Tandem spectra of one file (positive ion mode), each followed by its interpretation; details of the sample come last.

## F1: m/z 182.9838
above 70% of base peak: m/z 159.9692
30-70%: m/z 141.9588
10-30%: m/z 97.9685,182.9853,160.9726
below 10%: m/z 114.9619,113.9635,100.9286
Probably not a sample metabolite as such: iron adduct ion, FeC5H7N2O2+. Retention time: 0.8 min.

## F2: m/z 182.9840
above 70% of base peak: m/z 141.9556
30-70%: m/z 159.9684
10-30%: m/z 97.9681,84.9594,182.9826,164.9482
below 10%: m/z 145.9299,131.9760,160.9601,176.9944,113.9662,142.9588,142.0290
Reads as inorganic or metal-containing ion. Retention time: 0.8 min.

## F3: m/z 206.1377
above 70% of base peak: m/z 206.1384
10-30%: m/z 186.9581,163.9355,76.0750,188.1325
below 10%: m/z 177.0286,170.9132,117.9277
Best ion formula, uncertain: C9H20NO4+. A better scan would help confirm this. Retention time: 0.9 min.

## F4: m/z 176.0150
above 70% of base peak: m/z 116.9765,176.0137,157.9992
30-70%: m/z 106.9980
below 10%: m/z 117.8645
Reads as inorganic or metal-containing ion. A better scan would help confirm this. Retention time: 0.9 min.

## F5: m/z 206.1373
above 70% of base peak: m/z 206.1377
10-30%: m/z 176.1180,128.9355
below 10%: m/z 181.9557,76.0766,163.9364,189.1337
Best ion formula, uncertain: C9H20NO4+. A better scan would help confirm this. Retention time: 0.9 min.

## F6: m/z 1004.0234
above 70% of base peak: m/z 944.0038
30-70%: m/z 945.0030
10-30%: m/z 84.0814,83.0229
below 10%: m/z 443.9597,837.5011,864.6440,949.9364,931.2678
Losses from the precursor: C2H4O2 to 944.0038. By mass alone: 84.0814 C5H10N+, 83.0229 C3H3N2O+. Often a marker: 84.0814 (lysine or pipecolate immonium); isomers are possible. Retention time: 0.9 min.

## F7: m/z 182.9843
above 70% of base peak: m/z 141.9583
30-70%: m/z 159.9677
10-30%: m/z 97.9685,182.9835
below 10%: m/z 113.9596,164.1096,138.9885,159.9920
Reads as inorganic or metal-containing ion. Retention time: 1.4 min.

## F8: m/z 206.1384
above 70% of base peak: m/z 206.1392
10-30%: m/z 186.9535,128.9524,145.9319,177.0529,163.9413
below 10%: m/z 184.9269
Best ion formula, uncertain: C9H20NO4+. A better scan would help confirm this. Retention time: 1.6 min.

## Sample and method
Instrument: maXis
This injection: run type: pooled QC; method: C18 reverse phase, ESI positive, maXis
Data set: Children Saliva
